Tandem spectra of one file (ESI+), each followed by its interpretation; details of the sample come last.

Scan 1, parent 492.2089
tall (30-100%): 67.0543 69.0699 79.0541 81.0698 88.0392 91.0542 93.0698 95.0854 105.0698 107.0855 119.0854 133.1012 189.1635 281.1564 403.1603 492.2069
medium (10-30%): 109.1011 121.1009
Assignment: Ranked ion formulas (unconfirmed): C21H34NO12+ 0.66; C22H38NO7S2+ 0.10. If C21H34NO12+: assigned ions: 403.1603 C18H27O10+, 105.0698 C8H9+. RT = 5.9 min

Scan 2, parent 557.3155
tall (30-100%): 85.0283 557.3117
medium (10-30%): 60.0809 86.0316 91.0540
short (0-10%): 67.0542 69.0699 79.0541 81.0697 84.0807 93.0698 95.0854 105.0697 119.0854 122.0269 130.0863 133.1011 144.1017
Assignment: By mass alone: 91.0540 C7H7+, 85.0283 C4H5O2+, 79.0541 C6H7+, 67.0542 C5H7+, 60.0809 C3H10N+. RT = 5.9 min

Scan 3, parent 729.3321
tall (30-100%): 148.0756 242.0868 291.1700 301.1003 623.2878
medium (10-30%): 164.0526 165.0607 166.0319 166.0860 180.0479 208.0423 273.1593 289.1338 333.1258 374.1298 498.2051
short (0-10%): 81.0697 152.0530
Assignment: By mass alone: 81.0697 C6H9+. RT = 6.0 min

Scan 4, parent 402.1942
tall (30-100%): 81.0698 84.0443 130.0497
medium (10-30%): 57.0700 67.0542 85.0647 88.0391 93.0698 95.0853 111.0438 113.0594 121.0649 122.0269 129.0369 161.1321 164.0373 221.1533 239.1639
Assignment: Fragments: 130.0497 C5H8NO3+, 84.0443 C4H6NO+. Ion formula probably C19H32NO6S+. Class: Carboxylic acids and derivatives. RT = 6.0 min

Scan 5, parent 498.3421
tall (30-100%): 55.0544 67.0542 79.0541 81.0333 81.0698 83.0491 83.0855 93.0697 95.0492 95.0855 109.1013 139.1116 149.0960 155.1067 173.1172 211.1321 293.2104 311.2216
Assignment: Ion formula probably C27H48NO7+. A better scan would help confirm this. RT = 6.1 min

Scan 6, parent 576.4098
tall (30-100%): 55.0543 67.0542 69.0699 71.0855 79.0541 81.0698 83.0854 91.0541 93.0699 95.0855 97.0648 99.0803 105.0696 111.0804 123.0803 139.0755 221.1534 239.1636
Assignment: Ion formula probably C30H58NO9+. This spectrum alone may not be enough to confirm it. RT = 6.1 min.
Possible structures for C30H54O9 [M+NH4]+ (probability): 0.36 Anapoe-X-114, CC(C)(C)CC(C)(C)c1ccc(OCCOCCOCCOCCOCCOCCOCCOCCO)cc1 | 0.04 CCCCCCCCc1ccc(OCCOCCOCCOCCOCCOCCOCCOCCO)cc1 | 0.60 other

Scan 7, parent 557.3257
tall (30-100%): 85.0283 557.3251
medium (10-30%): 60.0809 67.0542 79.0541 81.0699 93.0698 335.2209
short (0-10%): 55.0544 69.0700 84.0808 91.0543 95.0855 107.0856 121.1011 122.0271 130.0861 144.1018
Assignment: By mass alone: 93.0698 C7H9+, 85.0283 C4H5O2+, 81.0699 C6H9+, 79.0541 C6H7+, 60.0809 C3H10N+. Ranked ion formulas (unconfirmed): C28H49N2O7S+ 0.15. RT = 6.2 min

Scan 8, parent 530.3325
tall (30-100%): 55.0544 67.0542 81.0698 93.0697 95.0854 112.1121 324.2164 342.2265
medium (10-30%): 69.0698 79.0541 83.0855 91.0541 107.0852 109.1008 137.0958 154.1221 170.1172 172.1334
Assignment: Fragments: 342.2265 C18H32NO5+, 324.2164 C18H30NO4+, 112.1121 C7H14N+, 95.0854 C7H11+. Ion formula probably C27H48NO9+. RT = 6.2 min

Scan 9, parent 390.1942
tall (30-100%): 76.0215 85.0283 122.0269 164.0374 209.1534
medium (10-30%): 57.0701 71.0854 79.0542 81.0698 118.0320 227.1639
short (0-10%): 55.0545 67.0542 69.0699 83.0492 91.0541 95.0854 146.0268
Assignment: Peaks explained: 209.1534 C13H21O2+, 164.0374 C5H10NO3S+, 122.0269 C3H8NO2S+, 118.0320 C4H8NOS+, 85.0283 C4H5O2+, 76.0215 C2H6NS+. C18H32NO6S+; most likely C18H31NO6S as [M+H]+. No structure assigned. Class: Carboxylic acids and derivatives. RT = 6.3 min

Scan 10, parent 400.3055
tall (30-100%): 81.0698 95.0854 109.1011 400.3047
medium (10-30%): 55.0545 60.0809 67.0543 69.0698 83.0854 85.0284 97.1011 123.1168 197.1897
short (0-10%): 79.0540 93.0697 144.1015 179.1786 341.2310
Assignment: Fragments: 109.1011 C8H13+, 95.0854 C7H11+. C22H42NO5+; most likely C22H41NO5 as [M+H]+. No structure assigned. RT = 6.3 min

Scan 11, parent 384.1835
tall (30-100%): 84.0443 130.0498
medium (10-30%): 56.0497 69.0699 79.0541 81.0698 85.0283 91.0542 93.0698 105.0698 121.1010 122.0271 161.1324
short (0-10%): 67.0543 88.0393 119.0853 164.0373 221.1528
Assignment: Fragments: 130.0498 C5H8NO3+, 84.0443 C4H6NO+, 79.0541 C6H7+. C19H30NO5S+; most likely C19H29NO5S as [M+H]+. No structure assigned. Class: Carboxylic acids and derivatives. RT = 6.3 min

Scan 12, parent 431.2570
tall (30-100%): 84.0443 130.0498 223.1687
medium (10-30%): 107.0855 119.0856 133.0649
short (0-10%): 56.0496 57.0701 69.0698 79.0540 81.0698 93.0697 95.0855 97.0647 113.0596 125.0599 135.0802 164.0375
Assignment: Ranked ion formulas (unconfirmed): C21H39N2O5S+ 0.55. The first would be C21H38N2O5S as [M+H]+. If C21H39N2O5S+: assigned ions: 223.1687 C14H23O2+, 130.0498 C5H8NO3+. RT = 6.7 min

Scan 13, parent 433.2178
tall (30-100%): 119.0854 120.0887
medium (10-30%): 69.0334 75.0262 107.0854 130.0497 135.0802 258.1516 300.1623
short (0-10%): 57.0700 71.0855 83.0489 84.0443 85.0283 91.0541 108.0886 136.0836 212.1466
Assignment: By mass alone: 135.0802 C9H11O+, 130.0497 C5H8NO3+, 119.0854 C9H11+, 107.0854 C8H11+, 69.0334 C4H5O+. RT = 6.7 min

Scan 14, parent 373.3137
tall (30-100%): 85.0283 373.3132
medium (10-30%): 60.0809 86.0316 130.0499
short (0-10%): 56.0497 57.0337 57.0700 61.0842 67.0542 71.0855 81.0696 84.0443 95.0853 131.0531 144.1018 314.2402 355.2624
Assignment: Ion formula C21H42NO4+; adduct and structure open. Class: Fatty Acyls. The selected precursor is its M+1 isotope peak. RT = 6.7 min

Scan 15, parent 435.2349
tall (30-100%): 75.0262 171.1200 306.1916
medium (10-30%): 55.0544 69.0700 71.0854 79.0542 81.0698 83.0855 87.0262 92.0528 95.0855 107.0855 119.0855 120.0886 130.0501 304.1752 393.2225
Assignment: Losses from the precursor: C5H7NO3 to 306.1916. By mass alone: 130.0501 C5H8NO3+, 119.0855 C9H11+, 71.0854 C5H11+, 69.0700 C5H9+, 55.0544 C4H7+. Ranked ion formulas (unconfirmed): C20H39N2O4S2+ 0.17. RT = 6.8 min

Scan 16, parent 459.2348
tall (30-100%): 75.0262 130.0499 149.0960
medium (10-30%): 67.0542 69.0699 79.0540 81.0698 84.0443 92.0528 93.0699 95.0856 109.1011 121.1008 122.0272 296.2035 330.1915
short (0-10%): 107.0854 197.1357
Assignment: Losses from the precursor: C5H7NO3 to 330.1915. Ranked ion formulas (unconfirmed): C22H39N2O4S2+ 0.84. The first would be C22H38N2O4S2 as [M+H]+. If C22H39N2O4S2+: fragment formulas: 149.0960 C10H13O+, 130.0499 C5H8NO3+, 75.0262 C3H7S+. RT = 6.9 min

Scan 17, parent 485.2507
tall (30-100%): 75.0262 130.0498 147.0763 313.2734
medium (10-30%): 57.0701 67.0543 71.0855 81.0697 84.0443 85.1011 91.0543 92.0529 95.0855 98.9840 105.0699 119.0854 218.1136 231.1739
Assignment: By mass alone: 147.0763 C5H11N2O3+, 130.0498 C5H8NO3+, 84.0443 C4H6NO+, 71.0855 C5H11+, 57.0701 C4H9+. RT = 7.1 min

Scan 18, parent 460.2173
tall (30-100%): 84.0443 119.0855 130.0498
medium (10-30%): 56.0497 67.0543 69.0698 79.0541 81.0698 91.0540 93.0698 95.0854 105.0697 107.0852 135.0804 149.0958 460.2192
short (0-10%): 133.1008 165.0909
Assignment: Ranked ion formulas (unconfirmed): C21H34NO10+ 0.86. If C21H34NO10+: fragment formulas: 149.0958 C10H13O+, 119.0855 C9H11+, 91.0540 C7H7+, 81.0698 C6H9+, 79.0541 C6H7+, 67.0543 C5H7+. RT = 7.2 min

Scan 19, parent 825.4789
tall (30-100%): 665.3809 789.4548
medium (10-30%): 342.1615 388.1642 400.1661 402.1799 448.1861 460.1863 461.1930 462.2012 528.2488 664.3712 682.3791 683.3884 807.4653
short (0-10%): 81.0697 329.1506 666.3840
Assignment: Losses from the precursor: H2O to 807.4653, 2 H2O to 789.4548. By mass alone: 81.0697 C6H9+. RT = 7.3 min

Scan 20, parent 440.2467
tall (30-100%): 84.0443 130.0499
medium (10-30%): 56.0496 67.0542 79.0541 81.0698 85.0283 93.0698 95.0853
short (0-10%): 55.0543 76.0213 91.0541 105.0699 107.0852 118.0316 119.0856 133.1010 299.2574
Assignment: Ion formula probably C23H38NO5S+. RT = 7.4 min

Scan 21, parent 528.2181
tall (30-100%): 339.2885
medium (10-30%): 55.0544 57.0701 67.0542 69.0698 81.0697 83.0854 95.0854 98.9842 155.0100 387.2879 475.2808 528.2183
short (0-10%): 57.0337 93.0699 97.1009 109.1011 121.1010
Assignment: By mass alone: 95.0854 C7H11+, 83.0854 C6H11+, 81.0697 C6H9+, 69.0698 C5H9+, 67.0542 C5H7+. Ranked ion formulas (unconfirmed): C25H39NO7PS+ 0.48. RT = 7.6 min

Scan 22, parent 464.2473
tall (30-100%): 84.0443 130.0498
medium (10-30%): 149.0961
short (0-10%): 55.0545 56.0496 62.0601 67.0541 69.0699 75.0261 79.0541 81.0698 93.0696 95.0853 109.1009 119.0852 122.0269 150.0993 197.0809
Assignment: Ranked ion formulas (unconfirmed): C25H38NO5S+ 0.75. If C25H38NO5S+: assigned ions: 130.0498 C5H8NO3+, 84.0443 C4H6NO+. RT = 7.6 min

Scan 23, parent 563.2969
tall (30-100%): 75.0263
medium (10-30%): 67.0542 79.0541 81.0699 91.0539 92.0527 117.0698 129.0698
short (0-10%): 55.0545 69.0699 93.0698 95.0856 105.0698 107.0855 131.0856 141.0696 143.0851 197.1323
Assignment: By mass alone: 129.0698 C10H9+, 91.0539 C7H7+, 81.0699 C6H9+, 79.0541 C6H7+, 67.0542 C5H7+. RT = 7.8 min

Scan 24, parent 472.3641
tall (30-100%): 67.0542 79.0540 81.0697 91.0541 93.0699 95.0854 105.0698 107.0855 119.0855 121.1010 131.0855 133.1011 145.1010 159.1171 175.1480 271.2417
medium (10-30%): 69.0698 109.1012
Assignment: By mass alone: 105.0698 C8H9+, 91.0541 C7H7+, 81.0697 C6H9+, 79.0540 C6H7+, 67.0542 C5H7+. Ranked ion formulas (unconfirmed): C26H50NO6+ 0.73. RT = 7.8 min

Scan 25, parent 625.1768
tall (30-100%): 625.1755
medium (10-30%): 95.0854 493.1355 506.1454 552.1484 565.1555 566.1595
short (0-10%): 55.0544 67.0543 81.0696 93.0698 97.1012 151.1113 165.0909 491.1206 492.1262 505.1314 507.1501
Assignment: Losses from the precursor: C2H4O2 to 565.1555, C5H8O4 to 493.1355. By mass alone: 95.0854 C7H11+, 93.0698 C7H9+, 81.0696 C6H9+, 67.0543 C5H7+, 55.0544 C4H7+. RT = 7.9 min

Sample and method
Sample origin: Mus musculus
Acquired on: Q Exactive
Data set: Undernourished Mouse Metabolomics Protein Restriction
